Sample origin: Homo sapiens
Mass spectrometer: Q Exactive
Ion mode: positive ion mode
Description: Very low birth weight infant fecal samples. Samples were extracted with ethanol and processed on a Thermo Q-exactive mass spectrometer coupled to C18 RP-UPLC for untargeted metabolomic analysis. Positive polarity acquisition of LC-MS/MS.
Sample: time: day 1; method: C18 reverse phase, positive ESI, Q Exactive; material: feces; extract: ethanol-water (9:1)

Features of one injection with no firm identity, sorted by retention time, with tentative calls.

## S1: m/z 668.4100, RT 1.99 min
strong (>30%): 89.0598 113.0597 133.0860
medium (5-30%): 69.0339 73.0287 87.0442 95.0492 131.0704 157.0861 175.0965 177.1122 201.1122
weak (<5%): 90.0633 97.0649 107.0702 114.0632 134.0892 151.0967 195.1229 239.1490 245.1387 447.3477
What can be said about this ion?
Fragments with one fitting formula: 89.0598 C4H9O2+, 87.0442 C4H7O2+, 73.0287 C3H5O2+, 69.0339 C4H5O+. Commonly read as 89.0598 (polyethylene glycol unit), though other structures fit. Formula: undetermined. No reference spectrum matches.

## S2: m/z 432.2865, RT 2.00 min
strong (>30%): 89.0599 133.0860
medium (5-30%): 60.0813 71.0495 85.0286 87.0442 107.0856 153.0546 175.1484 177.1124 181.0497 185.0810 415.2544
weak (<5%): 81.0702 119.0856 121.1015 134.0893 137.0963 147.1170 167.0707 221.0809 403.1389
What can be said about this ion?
Fragments with one fitting formula: 107.0856 C8H11+, 89.0599 C4H9O2+, 87.0442 C4H7O2+, 85.0286 C4H5O2+, 71.0495 C4H7O+, 60.0813 C3H10N+. Commonly read as 89.0599 (polyethylene glycol unit), though other structures fit. Candidate ion formulas, none certain: C22H43NO5P+ (89% of fragment height). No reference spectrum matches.

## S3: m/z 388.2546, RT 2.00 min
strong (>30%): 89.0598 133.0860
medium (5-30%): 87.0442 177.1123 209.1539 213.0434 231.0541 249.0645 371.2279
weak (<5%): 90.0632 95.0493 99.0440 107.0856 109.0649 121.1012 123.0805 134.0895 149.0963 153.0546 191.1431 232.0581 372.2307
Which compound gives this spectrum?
Tentatively Octaethylene glycol, OCCOCCOCCOCCOCCOCCOCCOCCO (C16H34O9, [M+NH4]+). Class: Organooxygen compounds. (p = 0.62).
Structure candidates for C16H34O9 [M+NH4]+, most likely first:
- 0.62 Octaethylene glycol, OCCOCCOCCOCCOCCOCCOCCOCCO
- 0.38 not listed
Annotated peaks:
- m/z 371.2279 C16H35O9+
- m/z 209.1539 C13H21O2+
- m/z 177.1123 C8H17O4+
- m/z 133.0860 C6H13O3+
- m/z 89.0598 C4H9O2+
- m/z 87.0442 C4H7O2+

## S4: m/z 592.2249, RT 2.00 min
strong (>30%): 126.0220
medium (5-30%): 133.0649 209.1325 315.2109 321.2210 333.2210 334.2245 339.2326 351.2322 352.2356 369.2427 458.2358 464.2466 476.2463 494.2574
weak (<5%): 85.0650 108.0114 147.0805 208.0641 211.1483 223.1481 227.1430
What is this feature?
Ion formula C26H42NO10S2+; adduct and structure open. Class: Steroids and steroid derivatives. This scan alone may not settle the call. (p = 0.93).
Annotated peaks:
- m/z 494.2574 C26H40NO6S+
- m/z 476.2463 C22H38NO10+
- m/z 369.2427 C24H33O3+
- m/z 351.2322 C24H31O2+
- m/z 339.2326 C23H31O2+
- m/z 333.2210 C24H29O+
- m/z 321.2210 C23H29O+
- m/z 315.2109 C24H27+
- m/z 227.1430 C16H19O+
- m/z 223.1481 C17H19+
- m/z 211.1483 C16H19+
- m/z 209.1325 C16H17+
- m/z 208.0641 C7H14NO4S+
- m/z 147.0805 C10H11O+
- m/z 133.0649 C9H9O+
- m/z 126.0220 C2H8NO3S+
- m/z 85.0650 C5H9O+

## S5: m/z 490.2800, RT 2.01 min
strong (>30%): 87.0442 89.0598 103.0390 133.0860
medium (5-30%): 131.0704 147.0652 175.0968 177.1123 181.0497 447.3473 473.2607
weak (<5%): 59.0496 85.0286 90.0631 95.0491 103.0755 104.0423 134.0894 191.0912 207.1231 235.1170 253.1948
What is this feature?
Fragments with one fitting formula: 103.0390 C4H7O3+, 89.0598 C4H9O2+, 87.0442 C4H7O2+. Commonly read as 89.0598 (polyethylene glycol unit), though other structures fit. Candidate ion formulas, none certain: C27H40NO7+ (88% of fragment height). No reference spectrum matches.

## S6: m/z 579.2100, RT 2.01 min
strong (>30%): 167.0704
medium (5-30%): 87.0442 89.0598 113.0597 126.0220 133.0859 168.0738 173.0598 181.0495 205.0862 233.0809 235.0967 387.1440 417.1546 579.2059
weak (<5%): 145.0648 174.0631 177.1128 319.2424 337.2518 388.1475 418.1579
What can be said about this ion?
Best ion formula, uncertain: C28H35O13+. (p = 0.58).
Annotated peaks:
- m/z 579.2059 C28H35O13+ precursor
- m/z 417.1546 C22H25O8+
- m/z 387.1440 C21H23O7+
- m/z 235.0967 C13H15O4+
- m/z 233.0809 C13H13O4+
- m/z 205.0862 C12H13O3+
- m/z 181.0495 C9H9O4+
- m/z 173.0598 C11H9O2+
- m/z 167.0704 C9H11O3+
- m/z 133.0859 C6H13O3+
- m/z 113.0597 C6H9O2+
- m/z 89.0598 C4H9O2+
- m/z 87.0442 C4H7O2+

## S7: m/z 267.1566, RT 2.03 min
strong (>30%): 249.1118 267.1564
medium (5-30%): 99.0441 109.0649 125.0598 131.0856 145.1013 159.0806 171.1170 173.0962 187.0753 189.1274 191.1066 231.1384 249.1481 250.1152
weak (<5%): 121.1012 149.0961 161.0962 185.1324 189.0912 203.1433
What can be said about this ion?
Best ion formula, uncertain: C13H24NaO4+. This scan alone may not settle the call.

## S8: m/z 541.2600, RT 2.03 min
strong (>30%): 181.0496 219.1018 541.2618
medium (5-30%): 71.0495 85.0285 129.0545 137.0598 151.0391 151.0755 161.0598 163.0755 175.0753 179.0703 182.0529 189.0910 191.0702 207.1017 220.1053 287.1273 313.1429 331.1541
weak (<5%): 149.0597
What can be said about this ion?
Tentatively undecaethylene glycol, OCCOCCOCCOCCOCCOCCOCCOCCOCCOCCOCCO (C22H46O12, [M+K]+). This ion alone may not settle the call. (p = 0.54).
Annotated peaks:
- m/z 541.2618 C22H46KO12+ precursor
- m/z 219.1018 C13H15O3+
- m/z 207.1017 C12H15O3+
- m/z 191.0702 C11H11O3+
- m/z 189.0910 C12H13O2+
- m/z 181.0496 C9H9O4+
- m/z 179.0703 C10H11O3+
- m/z 175.0753 C11H11O2+
- m/z 163.0755 C10H11O2+
- m/z 161.0598 C10H9O2+
- m/z 151.0755 C9H11O2+
- m/z 151.0391 C8H7O3+
- m/z 149.0597 C9H9O2+
- m/z 137.0598 C8H9O2+
- m/z 129.0545 C6H9O3+
- m/z 85.0285 C4H5O2+
- m/z 71.0495 C4H7O+

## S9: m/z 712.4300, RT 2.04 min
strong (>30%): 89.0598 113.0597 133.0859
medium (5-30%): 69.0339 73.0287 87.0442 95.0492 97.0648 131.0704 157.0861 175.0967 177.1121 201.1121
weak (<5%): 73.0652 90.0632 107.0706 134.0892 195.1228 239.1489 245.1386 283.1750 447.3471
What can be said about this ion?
Fragments with one fitting formula: 89.0598 C4H9O2+, 87.0442 C4H7O2+, 73.0287 C3H5O2+, 69.0339 C4H5O+. Commonly read as 89.0598 (polyethylene glycol unit), though other structures fit. Formula: undetermined. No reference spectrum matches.

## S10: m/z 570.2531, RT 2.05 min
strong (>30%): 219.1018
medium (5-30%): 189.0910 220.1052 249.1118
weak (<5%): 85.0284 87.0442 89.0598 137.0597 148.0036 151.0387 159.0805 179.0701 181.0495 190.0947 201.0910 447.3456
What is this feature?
[M+NH4]+ of C27H36O12; a weak lead is 5'-Methoxyisolariciresinol 3alpha-O-beta-glucopyranoside, COc1cc2c(cc1O)C(c1cc(OC)c(O)c(OC)c1)C(COC1OC(CO)C(O)C(O)C1O)C(CO)C2 or something close to it. Class: Lignan glycosides. (p = 0.51).
Structure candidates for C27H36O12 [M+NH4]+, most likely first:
- 0.10 5'-Methoxyisolariciresinol 3alpha-O-beta-glucopyranoside, COc1cc2c(cc1O)C(c1cc(OC)c(O)c(OC)c1)C(COC1OC(CO)C(O)C(O)C1O)C(CO)C2
- 0.90 not listed
Annotated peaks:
- m/z 249.1118 C14H17O4+
- m/z 219.1018 C13H15O3+
- m/z 189.0910 C12H13O2+

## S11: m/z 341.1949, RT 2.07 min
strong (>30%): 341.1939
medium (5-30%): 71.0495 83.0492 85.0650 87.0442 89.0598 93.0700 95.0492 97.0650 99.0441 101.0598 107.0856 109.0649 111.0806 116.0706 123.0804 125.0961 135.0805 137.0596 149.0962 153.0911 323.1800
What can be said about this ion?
Ion formula C18H29O6+; adduct and structure open. This scan alone may not settle the call. (p = 0.96).
Annotated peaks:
- m/z 341.1939 C18H29O6+ precursor
- m/z 153.0911 C9H13O2+
- m/z 149.0962 C10H13O+
- m/z 137.0596 C8H9O2+
- m/z 135.0805 C9H11O+
- m/z 125.0961 C8H13O+
- m/z 123.0804 C8H11O+
- m/z 111.0806 C7H11O+
- m/z 109.0649 C7H9O+
- m/z 107.0856 C8H11+
- m/z 101.0598 C5H9O2+
- m/z 99.0441 C5H7O2+
- m/z 97.0650 C6H9O+
- m/z 95.0492 C6H7O+
- m/z 93.0700 C7H9+
- m/z 89.0598 C4H9O2+
- m/z 87.0442 C4H7O2+
- m/z 85.0650 C5H9O+
- m/z 83.0492 C5H7O+
- m/z 71.0495 C4H7O+

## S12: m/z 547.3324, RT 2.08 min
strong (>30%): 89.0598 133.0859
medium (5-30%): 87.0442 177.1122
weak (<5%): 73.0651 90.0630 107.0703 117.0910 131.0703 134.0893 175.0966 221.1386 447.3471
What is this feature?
[M+H]+ of C24H50O13, probably dodecaethylene glycol, OCCOCCOCCOCCOCCOCCOCCOCCOCCOCCOCCOCCO. Class: Organooxygen compounds. (p = 0.84).
Structure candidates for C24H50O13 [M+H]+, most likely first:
- 0.84 dodecaethylene glycol, OCCOCCOCCOCCOCCOCCOCCOCCOCCOCCOCCOCCO
- 0.16 not listed
Annotated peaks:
- m/z 177.1122 C8H17O4+ (*CCOCCOCCOCCO)
- m/z 133.0859 C6H13O3+ (*CCOCCOCCO)
- m/z 89.0598 C4H9O2+ (*CCOCCO)
- m/z 87.0442 C4H7O2+

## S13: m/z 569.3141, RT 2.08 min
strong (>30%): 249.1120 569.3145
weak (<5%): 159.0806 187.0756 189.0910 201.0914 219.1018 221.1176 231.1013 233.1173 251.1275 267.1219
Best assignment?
[M+Na]+ of C24H50O13, probably dodecaethylene glycol, OCCOCCOCCOCCOCCOCCOCCOCCOCCOCCOCCOCCO. This ion alone may not settle the call. (p = 0.78).
Annotated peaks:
- m/z 569.3145 C24H50NaO13+ precursor
- m/z 249.1120 C14H17O4+

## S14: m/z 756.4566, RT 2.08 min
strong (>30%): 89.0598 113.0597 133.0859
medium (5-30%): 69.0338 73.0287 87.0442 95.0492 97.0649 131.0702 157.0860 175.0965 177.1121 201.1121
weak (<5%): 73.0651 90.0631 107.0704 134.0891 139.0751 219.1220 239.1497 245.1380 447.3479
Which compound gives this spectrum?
Fragments with one fitting formula: 89.0598 C4H9O2+, 87.0442 C4H7O2+, 73.0287 C3H5O2+, 69.0338 C4H5O+. Commonly read as 89.0598 (polyethylene glycol unit), though other structures fit. Formula: undetermined. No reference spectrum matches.

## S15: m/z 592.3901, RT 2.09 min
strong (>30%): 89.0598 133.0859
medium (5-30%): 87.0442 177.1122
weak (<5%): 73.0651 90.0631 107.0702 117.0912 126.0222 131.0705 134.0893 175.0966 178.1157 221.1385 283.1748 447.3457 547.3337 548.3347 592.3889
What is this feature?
C26H58NO13+; most likely C26H54O13 as [M+NH4]+. No structure assigned. (p = 0.77).
Structure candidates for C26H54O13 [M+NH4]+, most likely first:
- 0.43 CCOCCOCCOCCOCCOCCOCCOCCOCCOCCOCCOCCOCCO
- 0.05 OCCOCCOCCOCCOCCOCCCCOCCOCCOCCOCCOCCOCCO
- 0.52 not listed
Annotated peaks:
- m/z 592.3889 C26H58NO13+ precursor
- m/z 177.1122 C8H17O4+
- m/z 133.0859 C6H13O3+
- m/z 89.0598 C4H9O2+
- m/z 87.0442 C4H7O2+

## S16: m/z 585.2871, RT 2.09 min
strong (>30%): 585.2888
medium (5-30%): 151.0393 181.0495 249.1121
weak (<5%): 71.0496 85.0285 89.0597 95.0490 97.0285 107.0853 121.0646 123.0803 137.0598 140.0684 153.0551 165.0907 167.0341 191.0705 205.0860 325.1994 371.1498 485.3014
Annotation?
Fragments with one fitting formula: 153.0551 C8H9O3+, 107.0853 C8H11+, 89.0597 C4H9O2+, 85.0285 C4H5O2+, 71.0496 C4H7O+. Formula: undetermined. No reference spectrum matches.

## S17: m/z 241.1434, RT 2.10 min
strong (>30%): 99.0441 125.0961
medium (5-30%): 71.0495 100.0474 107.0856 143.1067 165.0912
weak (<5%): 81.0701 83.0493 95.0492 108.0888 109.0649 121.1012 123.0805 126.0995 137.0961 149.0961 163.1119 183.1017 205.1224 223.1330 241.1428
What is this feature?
C13H21O4+; most likely C13H20O4 as [M+H]+. No structure assigned. (p = 0.86).
Structure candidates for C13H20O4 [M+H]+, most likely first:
- 0.13 6,6-dimethylundecane-2,5,7,10-tetrone, CC(=O)CCC(=O)C(C)(C)C(=O)CCC(C)=O (in silico)
- 0.08 tridecane-2,5,9,12-tetrone, CC(=O)CCC(=O)CCCC(=O)CCC(C)=O
- 0.03 CC12CCC3(OO1)C(C)(C)CCC(=O)C3(C)O2
- 0.76 not listed
Annotated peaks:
- m/z 241.1428 C13H21O4+ precursor
- m/z 165.0912 C10H13O2+
- m/z 143.1067 C8H15O2+
- m/z 125.0961 C8H13O+
- m/z 107.0856 C8H11+
- m/z 99.0441 C5H7O2+
- m/z 71.0495 C4H7O+

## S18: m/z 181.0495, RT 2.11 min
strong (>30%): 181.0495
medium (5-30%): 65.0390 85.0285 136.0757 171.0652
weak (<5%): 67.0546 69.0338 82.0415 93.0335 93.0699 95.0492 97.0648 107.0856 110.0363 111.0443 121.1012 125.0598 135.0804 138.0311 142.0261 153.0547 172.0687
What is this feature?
Tentatively Syringic acid, COc1cc(C(=O)O)cc(OC)c1O (C9H10O5, [M+H-H2O]+). (p = 0.57).
Structure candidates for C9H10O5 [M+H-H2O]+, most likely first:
- 0.57 Syringic acid, COc1cc(C(=O)O)cc(OC)c1O
- 0.05 3-Hydroxy-4,5-dimethoxybenzoic acid, COc1cc(C(=O)O)cc(O)c1OC
- 0.38 not listed
Annotated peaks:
- m/z 181.0495 C9H9O4+ precursor
- m/z 153.0547 C8H9O3+
- m/z 142.0261 C6H6O4+•
- m/z 138.0311 C7H6O3+•
- m/z 125.0598 C7H9O2+
- m/z 111.0443 C6H7O2+
- m/z 110.0363 C6H6O2+•
- m/z 97.0648 C6H9O+
- m/z 95.0492 C6H7O+
- m/z 93.0699 C7H9+
- m/z 93.0335 C6H5O+
- m/z 85.0285 C4H5O2+
- m/z 69.0338 C4H5O+
- m/z 67.0546 C5H7+
- m/z 65.0390 C5H5+

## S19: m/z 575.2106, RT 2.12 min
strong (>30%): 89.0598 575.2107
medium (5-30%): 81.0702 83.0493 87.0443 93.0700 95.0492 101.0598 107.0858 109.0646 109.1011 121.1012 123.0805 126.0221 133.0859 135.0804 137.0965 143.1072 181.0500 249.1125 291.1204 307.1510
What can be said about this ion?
[M+Na]+ of C27H36O12; a weak lead is Lyoniside, COc1cc(C2c3c(cc(OC)c(O)c3OC)CC(CO)C2COC2OCC(O)C(O)C2O)cc(OC)c1O or something close to it. This scan alone may not settle the call. (p = 0.53).
Structure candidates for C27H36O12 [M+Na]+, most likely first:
- 0.15 Lyoniside, COc1cc(C2c3c(cc(OC)c(O)c3OC)CC(CO)C2COC2OCC(O)C(O)C2O)cc(OC)c1O
- 0.04 COc1cc(C2c3c(cc(OC)c(OC4OCC(O)C(O)C4O)c3OC)CC(CO)C2CO)cc(OC)c1O
- 0.81 not listed
Annotated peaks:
- m/z 575.2107 C27H36NaO12+ precursor
- m/z 307.1510 C15H24NaO5+
- m/z 291.1204 C14H20NaO5+
- m/z 249.1125 C14H17O4+
- m/z 181.0500 C9H9O4+
- m/z 143.1072 C8H15O2+
- m/z 137.0965 C9H13O+
- m/z 135.0804 C9H11O+
- m/z 133.0859 C6H13O3+
- m/z 123.0805 C8H11O+
- m/z 109.1011 C8H13+
- m/z 109.0646 C7H9O+
- m/z 107.0858 C8H11+
- m/z 101.0598 C5H9O2+
- m/z 95.0492 C6H7O+
- m/z 93.0700 C7H9+
- m/z 89.0598 C4H9O2+
- m/z 87.0443 C4H7O2+
- m/z 83.0493 C5H7O+
- m/z 81.0702 C6H9+

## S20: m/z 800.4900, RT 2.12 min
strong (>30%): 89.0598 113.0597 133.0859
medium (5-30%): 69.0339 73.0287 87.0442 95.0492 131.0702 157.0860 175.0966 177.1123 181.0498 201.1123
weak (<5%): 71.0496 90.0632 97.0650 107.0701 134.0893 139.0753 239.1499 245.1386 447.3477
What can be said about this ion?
Fragments with one fitting formula: 89.0598 C4H9O2+, 87.0442 C4H7O2+, 73.0287 C3H5O2+, 69.0339 C4H5O+. Commonly read as 89.0598 (polyethylene glycol unit), though other structures fit. Formula: undetermined. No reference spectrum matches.

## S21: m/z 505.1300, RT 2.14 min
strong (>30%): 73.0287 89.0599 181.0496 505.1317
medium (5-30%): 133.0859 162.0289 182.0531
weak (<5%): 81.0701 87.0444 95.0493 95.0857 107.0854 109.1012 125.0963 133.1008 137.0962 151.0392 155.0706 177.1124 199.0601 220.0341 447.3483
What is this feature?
[M+Na]+ of C22H26O12; a weak lead is 4-Hydroxy-2-methoxyphenol 1-O-(6-O-syringoyl)glucoside, COc1cc(O)ccc1OC1OC(COC(=O)c2cc(OC)c(O)c(OC)c2)C(O)C(O)C1O or something close to it. Class: Tannins. (p = 0.52).
Structure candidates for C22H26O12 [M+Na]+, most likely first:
- 0.17 4-Hydroxy-2-methoxyphenol 1-O-(6-O-syringoyl)glucoside, COc1cc(O)ccc1OC1OC(COC(=O)c2cc(OC)c(O)c(OC)c2)C(O)C(O)C1O
- 0.12 COc1cc(OC2OC(COC(=O)c3cc(OC)c(O)c(OC)c3)C(O)C(O)C2O)ccc1O
- 0.71 not listed
Annotated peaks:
- m/z 505.1317 C22H26NaO12+ precursor
- m/z 199.0601 C9H11O5+
- m/z 181.0496 C9H9O4+
- m/z 177.1124 C8H17O4+
- m/z 162.0289 C7H7NaO3+•
- m/z 155.0706 C8H11O3+
- m/z 151.0392 C8H7O3+
- m/z 137.0962 C9H13O+
- m/z 133.1008 C10H13+
- m/z 133.0859 C6H13O3+
- m/z 125.0963 C8H13O+
- m/z 109.1012 C8H13+
- m/z 107.0854 C8H11+
- m/z 95.0857 C7H11+
- m/z 95.0493 C6H7O+
- m/z 89.0599 C4H9O2+
- m/z 87.0444 C4H7O2+
- m/z 81.0701 C6H9+
- m/z 73.0287 C3H5O2+

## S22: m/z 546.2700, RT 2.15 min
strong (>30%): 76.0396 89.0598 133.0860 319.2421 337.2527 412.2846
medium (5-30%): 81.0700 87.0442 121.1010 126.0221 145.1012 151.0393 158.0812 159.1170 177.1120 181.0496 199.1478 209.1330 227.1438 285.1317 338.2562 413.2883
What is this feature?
[M+H]+ of C26H43NO9S; a weak lead is CC(CCC(=O)NCC(=O)O)C1CCC2C3C(O)CC4CC(OS(=O)(=O)O)CCC4(C)C3CC(O)C12C or something close to it. Class: Steroids and steroid derivatives. (p = 0.51).
Structure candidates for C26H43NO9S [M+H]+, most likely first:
- 0.06 CC(CCC(=O)NCC(=O)O)C1CCC2C3C(O)CC4CC(OS(=O)(=O)O)CCC4(C)C3CC(O)C12C
- 0.04 CC(CCC(=O)NCC(=O)O)C1CCC2C3C(OS(=O)(=O)O)CC4CC(O)CCC4(C)C3CC(O)C12C
- 0.90 not listed
Annotated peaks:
- m/z 412.2846 C23H40O6+•
- m/z 337.2527 C24H33O+
- m/z 319.2421 C24H31+
- m/z 227.1438 C16H19O+
- m/z 209.1330 C16H17+
- m/z 199.1478 C15H19+
- m/z 181.0496 C9H9O4+
- m/z 177.1120 C8H17O4+
- m/z 159.1170 C12H15+
- m/z 158.0812 C7H12NO3+
- m/z 151.0393 C8H7O3+
- m/z 145.1012 C11H13+
- m/z 133.0860 C6H13O3+
- m/z 126.0221 C2H8NO3S+
- m/z 89.0598 C4H9O2+
- m/z 87.0442 C4H7O2+
- m/z 81.0700 C6H9+
- m/z 76.0396 C2H6NO2+
